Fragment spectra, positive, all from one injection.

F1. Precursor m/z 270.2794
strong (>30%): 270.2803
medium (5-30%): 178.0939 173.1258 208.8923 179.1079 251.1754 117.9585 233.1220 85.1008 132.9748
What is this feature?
The ion is C17H36NO+. This scan alone may not settle the call. Retention 687 s.

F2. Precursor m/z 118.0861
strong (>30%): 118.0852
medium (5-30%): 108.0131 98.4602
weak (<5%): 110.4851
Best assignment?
The ion is C5H12NO2+. This scan alone may not settle the call. Retention 282 s.

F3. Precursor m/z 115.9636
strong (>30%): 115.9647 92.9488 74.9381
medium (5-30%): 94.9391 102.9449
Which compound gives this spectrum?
Likely inorganic or metal-containing ion. (p = 0.80). Retention 662 s.

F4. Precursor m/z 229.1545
strong (>30%): 229.1547 [C11H21N2O3+ precursor] 116.0707 [C5H10NO2+]
medium (5-30%): 86.0970 [C5H12N+] 214.1472 149.0616 210.0796 184.1325 [C10H18NO2+ (CH3NO lost)] 207.0564 211.1306
weak (<5%): 105.0295 [C2H5N2O3+]
Which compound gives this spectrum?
[M+H]+ of C11H20N2O3; a weak lead is H-Ile-Pro-OH, CCC(C)C(N)C(=O)N1CCCC1C(=O)O or something close to it. Likely class: Carboxylic acids and derivatives. (p = 0.53). Retention 177 s.
Ranked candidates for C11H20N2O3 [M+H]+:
H-Ile-Pro-OH, CCC(C)C(N)C(=O)N1CCCC1C(=O)O (0.21)
other (0.79)

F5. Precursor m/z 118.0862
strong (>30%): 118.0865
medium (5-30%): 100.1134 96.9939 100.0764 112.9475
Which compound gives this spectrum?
The ion is C5H12NO2+. Retention 449 s.

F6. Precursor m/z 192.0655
strong (>30%): 146.0600 [C9H8NO+ (CH2O2 lost)] 192.0656 [C10H10NO3+ precursor] 174.0547 [C10H8NO2+ (H2O lost)]
medium (5-30%): 128.0492 [C9H6N+ (CH2O2 + H2O lost)] 147.0633
weak (<5%): 175.0590 132.0439
Which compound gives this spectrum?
[M+H]+ of C10H9NO3; a weak lead is (2-oxo-2,3-dihydro-1H-indol-3-yl)acetic acid, O=C(O)CC1C(O)=Nc2ccccc21 or something close to it. Likely class: Indoles and derivatives. (p = 0.69). Retention 214 s.
Ranked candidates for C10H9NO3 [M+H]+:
(2-oxo-2,3-dihydro-1H-indol-3-yl)acetic acid, O=C(O)CC1C(O)=Nc2ccccc21 (0.39)
4-hydroxy-1,2-dihydroquinoline-2-carboxylic acid, O=C(O)C1C=C(O)c2ccccc2N1 (0.03)
other (0.58)

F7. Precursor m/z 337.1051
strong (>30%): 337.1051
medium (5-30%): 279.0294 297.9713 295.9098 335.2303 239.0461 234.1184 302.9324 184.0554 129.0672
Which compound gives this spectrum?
Best ion formula, uncertain: C18H18NaO5+. Much of the strong signal is not assigned to this ion. Retention 356 s.

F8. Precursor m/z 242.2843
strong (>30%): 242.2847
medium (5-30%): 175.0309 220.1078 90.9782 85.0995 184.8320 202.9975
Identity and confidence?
The ion is C16H36N+. Retention 483 s.

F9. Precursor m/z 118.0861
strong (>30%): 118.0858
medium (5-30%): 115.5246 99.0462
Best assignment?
Best ion formula, uncertain: C5H12NO2+. This scan alone may not settle the call. Retention 406 s.

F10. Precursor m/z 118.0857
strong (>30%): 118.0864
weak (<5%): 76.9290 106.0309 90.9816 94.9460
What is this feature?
The ion is C5H12NO2+. This scan alone may not settle the call. Retention 551 s.

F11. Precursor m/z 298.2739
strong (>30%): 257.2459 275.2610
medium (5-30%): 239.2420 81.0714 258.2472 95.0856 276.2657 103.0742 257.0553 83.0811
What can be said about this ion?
Best ion formula, uncertain: C18H36NO2+. Retention 640 s.

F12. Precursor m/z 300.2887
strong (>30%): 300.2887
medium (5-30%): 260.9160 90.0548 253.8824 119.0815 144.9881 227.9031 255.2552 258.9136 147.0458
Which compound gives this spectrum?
Best ion formula, uncertain: C18H38NO2+. This scan alone may not settle the call. Retention 576 s.

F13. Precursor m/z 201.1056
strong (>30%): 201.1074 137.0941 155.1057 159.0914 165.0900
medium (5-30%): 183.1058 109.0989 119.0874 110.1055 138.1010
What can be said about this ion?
Unknown. Retention 277 s.

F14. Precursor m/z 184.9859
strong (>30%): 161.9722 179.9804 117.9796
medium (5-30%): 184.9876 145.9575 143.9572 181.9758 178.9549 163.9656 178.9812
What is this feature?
Likely inorganic or metal-containing ion. (p = 0.80). Retention 655 s.

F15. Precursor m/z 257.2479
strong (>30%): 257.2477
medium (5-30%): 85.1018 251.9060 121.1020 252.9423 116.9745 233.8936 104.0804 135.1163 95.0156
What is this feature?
Best ion formula, uncertain: C16H33O2+. Retention 640 s.

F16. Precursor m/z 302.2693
strong (>30%): 302.2693 [C17H36NO3+ precursor]
medium (5-30%): 116.0700 [C5H10NO2+]
weak (<5%): 256.2653 [C16H34NO+ (CH2O2 lost)] 102.0538 [C4H8NO2+] 284.2577 [C17H34NO2+ (H2O lost)] 224.2348 215.0084 225.2435 138.8429 257.2603
Which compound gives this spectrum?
C17H36NO3+; most likely C17H35NO3 as [M+H]+. No structure assigned. (p = 0.81). Retention 427 s.

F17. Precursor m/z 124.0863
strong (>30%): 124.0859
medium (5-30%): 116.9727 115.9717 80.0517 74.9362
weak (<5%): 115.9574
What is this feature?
Best ion formula, uncertain: C6H10N3+. This scan alone may not settle the call. Retention 671 s.

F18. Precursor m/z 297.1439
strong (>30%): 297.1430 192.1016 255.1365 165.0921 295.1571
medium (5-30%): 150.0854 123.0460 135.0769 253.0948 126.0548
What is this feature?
Best ion formula, uncertain: C14H21N2O5+. Retention 262 s.

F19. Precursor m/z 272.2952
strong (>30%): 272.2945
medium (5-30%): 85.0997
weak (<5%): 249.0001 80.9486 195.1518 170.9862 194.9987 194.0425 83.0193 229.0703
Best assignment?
Best ion formula, uncertain: C17H38NO+. Retention 458 s.

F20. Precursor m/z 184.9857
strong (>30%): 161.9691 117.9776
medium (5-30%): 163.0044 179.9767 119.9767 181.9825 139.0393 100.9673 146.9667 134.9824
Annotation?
Likely inorganic or metal-containing ion. This scan alone may not settle the call. (p = 0.78). Retention 555 s.

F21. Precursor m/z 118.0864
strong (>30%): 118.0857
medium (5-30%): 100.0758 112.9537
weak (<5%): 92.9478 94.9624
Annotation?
The ion is C5H12NO2+. Retention 480 s.

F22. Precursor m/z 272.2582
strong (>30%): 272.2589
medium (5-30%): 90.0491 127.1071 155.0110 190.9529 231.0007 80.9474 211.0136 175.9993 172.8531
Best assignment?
Best ion formula, uncertain: C16H34NO2+. Retention 515 s.

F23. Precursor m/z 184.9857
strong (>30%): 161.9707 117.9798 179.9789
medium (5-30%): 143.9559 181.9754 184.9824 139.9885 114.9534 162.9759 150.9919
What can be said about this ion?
Likely inorganic or metal-containing ion. (p = 0.80). Retention 622 s.

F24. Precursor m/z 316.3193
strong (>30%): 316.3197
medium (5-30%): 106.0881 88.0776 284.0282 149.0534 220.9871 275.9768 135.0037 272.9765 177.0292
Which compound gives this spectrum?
Best ion formula, uncertain: C19H42NO2+. This scan alone may not settle the call. Retention 458 s.

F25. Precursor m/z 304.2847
strong (>30%): 304.2855 [C17H38NO3+ precursor]
medium (5-30%): 256.2647 [C16H34NO+ (CH4O2 lost)]
weak (<5%): 122.0816 [C4H12NO3+] 257.2692 118.0856 [C5H12NO2+] 286.2759 [C17H36NO2+ (H2O lost)] 302.2694 242.2465 88.0759
Best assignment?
[M+H]+ of C17H37NO3; a weak lead is N,N-bis(2-hydroxyethyl)tridecan-1-amine oxide, CCCCCCCCCCCCC[N+]([O-])(CCO)CCO or something close to it. Likely class: Organonitrogen compounds. (p = 0.52). Retention 423 s.
Ranked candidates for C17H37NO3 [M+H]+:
N,N-bis(2-hydroxyethyl)tridecan-1-amine oxide, CCCCCCCCCCCCC[N+]([O-])(CCO)CCO (0.40)
other (0.60)

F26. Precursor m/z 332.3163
strong (>30%): 332.3165 [C19H42NO3+ precursor] 284.2961 [C18H38NO+ (CH4O2 lost)]
weak (<5%): 285.2988 122.0793 80.9449 291.0227 270.2713 300.2632 118.0874 [C5H12NO2+] 132.9860
What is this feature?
Best ion formula, uncertain: C19H42NO3+. (p = 0.80). Retention 469 s.

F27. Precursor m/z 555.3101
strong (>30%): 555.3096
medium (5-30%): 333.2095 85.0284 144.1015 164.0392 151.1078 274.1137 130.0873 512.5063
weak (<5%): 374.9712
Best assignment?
Best ion formula, uncertain: C27H49NaO8P+. This scan alone may not settle the call. Retention 393 s.

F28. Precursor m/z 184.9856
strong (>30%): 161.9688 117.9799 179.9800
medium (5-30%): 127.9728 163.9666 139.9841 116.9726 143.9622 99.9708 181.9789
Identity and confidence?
Likely inorganic or metal-containing ion. (p = 0.80). Retention 687 s.

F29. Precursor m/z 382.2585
strong (>30%): 382.2588 [C21H36NO5+ precursor] 232.1186 [C10H18NO5+]
medium (5-30%): 161.1332 [C12H17+]
weak (<5%): 85.0268 233.1269 144.1048 367.2355 91.0529 [C7H7+] 93.0700 [C7H9+] 119.0892
Best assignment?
C21H36NO5+; most likely C21H35NO5 as [M+H]+. No structure assigned. This scan alone may not settle the call. (p = 0.73). Retention 370 s.

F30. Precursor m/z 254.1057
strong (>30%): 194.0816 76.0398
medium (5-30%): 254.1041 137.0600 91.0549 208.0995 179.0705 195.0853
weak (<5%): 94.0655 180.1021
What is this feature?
Losses from the precursor: CH2O2 to 208.0995. By mass alone: 91.0549 C7H7+, 76.0398 C2H6NO2+. Commonly read as 91.0549 (benzyl or tropylium), though other structures fit. Retention 192 s.

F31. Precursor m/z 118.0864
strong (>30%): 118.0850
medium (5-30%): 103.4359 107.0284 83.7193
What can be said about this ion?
Best ion formula, uncertain: C5H12NO2+. This scan alone may not settle the call. Retention 339 s.

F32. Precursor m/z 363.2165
strong (>30%): 363.2165 [C21H31O5+ precursor]
medium (5-30%): 361.2009 345.2061 [C21H29O4+ (H2O lost)] 309.1853 [C21H25O2+ (3 H2O lost)] 121.0647 [C8H9O+] 281.1906 [C20H25O+ (CH6O4 lost)]
weak (<5%): 327.1978 [C21H27O3+ (2 H2O lost)] 299.2013 [C20H27O2+ (CH2O2 + H2O lost)] 135.0808 [C9H11O+] 171.1179 [C13H15+]
Which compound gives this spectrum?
The ion is C21H31O5+. (p = 1.00). Retention 322 s.

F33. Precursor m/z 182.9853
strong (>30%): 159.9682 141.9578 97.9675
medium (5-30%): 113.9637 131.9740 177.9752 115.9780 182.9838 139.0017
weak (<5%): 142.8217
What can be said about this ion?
Likely inorganic or metal-containing ion. (p = 0.80). Retention 141 s.

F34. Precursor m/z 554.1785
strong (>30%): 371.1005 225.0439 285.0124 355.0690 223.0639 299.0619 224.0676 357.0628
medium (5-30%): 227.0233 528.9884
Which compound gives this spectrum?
Likely siloxane background ion. This scan alone may not settle the call. (p = 0.93). Retention 645 s.

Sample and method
Species: Mus musculus
MS platform: Bruker impact HD (Q-TOF)
Preparation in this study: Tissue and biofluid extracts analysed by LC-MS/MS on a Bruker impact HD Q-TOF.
This injection: treatment: poly(I:C) (maternal immune stimulation); material: urine; time: embryonic day 17.5
Data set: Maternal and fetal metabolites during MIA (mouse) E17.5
